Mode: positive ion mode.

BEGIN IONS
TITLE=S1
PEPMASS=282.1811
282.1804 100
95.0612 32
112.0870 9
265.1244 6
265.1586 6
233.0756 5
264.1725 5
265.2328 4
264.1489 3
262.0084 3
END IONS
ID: Main product ions: 264.1725 C14H22N3O2+, 112.0870 C5H10N3+, 95.0612 C5H7N2+. Likely formula C14H23N3O3 ([M+H]+, ion C14H24N3O3+). (p = 0.81). It comes off at 138 s.
Candidates for C14H23N3O3 [M+H]+, with the chance of each: O=C(O)CCCCCCCC(=O)NCCc1cnc[nH]1 (in silico) 0.16 | CC(CC(=O)NCCc1cnc[nH]1)CC(C)(C)C(=O)O (in silico) 0.03 | something else 0.81

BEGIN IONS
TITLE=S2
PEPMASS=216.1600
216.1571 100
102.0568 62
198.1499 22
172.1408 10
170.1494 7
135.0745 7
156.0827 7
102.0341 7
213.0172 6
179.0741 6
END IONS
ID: Peaks explained: 198.1499 C11H20NO2+, 102.0568 C4H8NO2+. Tentative composition C11H22NO3+. (p = 0.66). It comes off at 138 s.

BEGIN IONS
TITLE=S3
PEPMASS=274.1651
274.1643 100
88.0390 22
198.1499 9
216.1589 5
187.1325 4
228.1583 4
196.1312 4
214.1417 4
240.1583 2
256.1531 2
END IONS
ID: Tentative composition C13H24NO5+. This scan alone may not settle the call. (p = 0.81). It comes off at 139 s.

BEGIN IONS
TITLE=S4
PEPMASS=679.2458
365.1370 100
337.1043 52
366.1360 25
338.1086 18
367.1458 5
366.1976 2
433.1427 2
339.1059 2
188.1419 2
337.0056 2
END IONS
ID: Tentative composition C35H35N8O5S+. This scan alone may not settle the call. (p = 0.65). It comes off at 140 s.
Candidates for C35H34N8O5S [M+H]+, with the chance of each: [C-]#[N+]C(=Cc1cc2c(s1)-c1ccc(N(C)CCOC(=O)NCc3ccc(COc4nc(N)nc5nc[nH]c45)cc3)cc1C2(C)C)C(=O)OC 0.24 | COC(=O)C(C#N)=Cc1cc2c(s1)-c1ccc(N(C)CCOC(=O)NCc3ccc(COc4nc(N)nc5nc[nH]c45)cc3)cc1C2(C)C 0.07 | something else 0.69

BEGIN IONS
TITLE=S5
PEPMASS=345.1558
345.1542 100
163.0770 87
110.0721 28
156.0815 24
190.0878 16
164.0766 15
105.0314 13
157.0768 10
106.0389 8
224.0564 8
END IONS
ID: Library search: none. Ranked ion formulas (unconfirmed): C17H21N4O4+ (80% of fragment height). By mass alone: 156.0815 C11H10N+. It comes off at 140 s.

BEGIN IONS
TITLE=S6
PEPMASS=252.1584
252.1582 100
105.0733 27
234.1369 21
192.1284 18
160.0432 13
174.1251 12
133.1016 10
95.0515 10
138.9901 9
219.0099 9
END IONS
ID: Tentative composition C14H22NO3+. This scan alone may not settle the call. It comes off at 141 s.

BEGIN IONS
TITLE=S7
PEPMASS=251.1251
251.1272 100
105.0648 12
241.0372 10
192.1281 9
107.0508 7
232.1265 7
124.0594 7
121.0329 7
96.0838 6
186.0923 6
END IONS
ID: Tentative composition C12H20NaO4+. This ion alone may not settle the call. It comes off at 142 s.

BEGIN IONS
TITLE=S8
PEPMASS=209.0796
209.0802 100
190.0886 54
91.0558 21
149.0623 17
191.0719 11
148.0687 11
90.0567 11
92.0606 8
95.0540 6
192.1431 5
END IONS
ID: Tentative composition C11H13O4+. This scan alone may not settle the call. It comes off at 142 s.

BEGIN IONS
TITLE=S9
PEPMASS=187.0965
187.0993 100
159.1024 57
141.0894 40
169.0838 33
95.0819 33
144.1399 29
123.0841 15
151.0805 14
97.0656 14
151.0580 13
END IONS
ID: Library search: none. Formula: undetermined. Precursor loses CO to 159.1024. It comes off at 144 s.

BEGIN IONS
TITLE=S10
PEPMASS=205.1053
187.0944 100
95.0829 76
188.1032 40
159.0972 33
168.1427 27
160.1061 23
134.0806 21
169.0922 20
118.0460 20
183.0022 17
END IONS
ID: Tentative composition C9H17O5+. This ion alone may not settle the call. It comes off at 144 s.

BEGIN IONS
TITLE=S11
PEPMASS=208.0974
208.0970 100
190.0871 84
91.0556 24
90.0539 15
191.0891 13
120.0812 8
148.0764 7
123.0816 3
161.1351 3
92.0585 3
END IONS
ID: Assigned ions: 190.0871 C11H12NO2+, 120.0812 C8H10N+, 91.0556 C7H7+, 90.0539 C3H8NO2+. Likely phenylacetyl-beta-alanine, O=C(O)CCNC(=O)Cc1ccccc1 (C11H13NO3, [M+H]+). (p = 0.76). It comes off at 144 s.
Candidates for C11H13NO3 [M+H]+, with the chance of each: phenylacetyl-beta-alanine, O=C(O)CCNC(=O)Cc1ccccc1 0.76 | something else 0.24

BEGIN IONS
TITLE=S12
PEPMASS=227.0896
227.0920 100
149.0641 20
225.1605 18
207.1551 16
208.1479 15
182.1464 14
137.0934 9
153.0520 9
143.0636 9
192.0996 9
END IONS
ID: Tentative composition C11H15O5+. This scan alone may not settle the call. It comes off at 145 s.

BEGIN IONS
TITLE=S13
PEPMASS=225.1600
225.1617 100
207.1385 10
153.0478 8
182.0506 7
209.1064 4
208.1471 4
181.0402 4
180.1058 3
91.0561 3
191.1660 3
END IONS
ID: Tentative composition C12H21N2O2+. This scan alone may not settle the call. It comes off at 147 s.

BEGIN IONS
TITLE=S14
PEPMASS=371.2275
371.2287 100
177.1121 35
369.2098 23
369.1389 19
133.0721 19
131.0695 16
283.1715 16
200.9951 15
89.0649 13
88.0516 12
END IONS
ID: Tentative composition C16H35O9+. This scan alone may not settle the call. It comes off at 147 s.

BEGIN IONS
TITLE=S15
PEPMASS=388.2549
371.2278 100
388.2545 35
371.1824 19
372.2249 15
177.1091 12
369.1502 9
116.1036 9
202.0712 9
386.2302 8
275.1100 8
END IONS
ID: Likely Octaethylene glycol, OCCOCCOCCOCCOCCOCCOCCOCCO (C16H34O9, [M+NH4]+). This scan alone may not settle the call. (p = 0.80). It comes off at 147 s.
Candidates for C16H34O9 [M+NH4]+, with the chance of each: Octaethylene glycol, OCCOCCOCCOCCOCCOCCOCCOCCO 0.80 | something else 0.20

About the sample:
Sample origin: Homo sapiens
Mass spectrometer: maXis
Preparation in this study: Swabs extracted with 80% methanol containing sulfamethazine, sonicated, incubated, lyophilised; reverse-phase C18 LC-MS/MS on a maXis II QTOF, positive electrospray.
Run details: treatment: decomposition of donor body outdoors; method: reverse phase C18, positive ESI, maXis II; clinical group: deceased; material: skin swab; extract: 80% methanol
Study: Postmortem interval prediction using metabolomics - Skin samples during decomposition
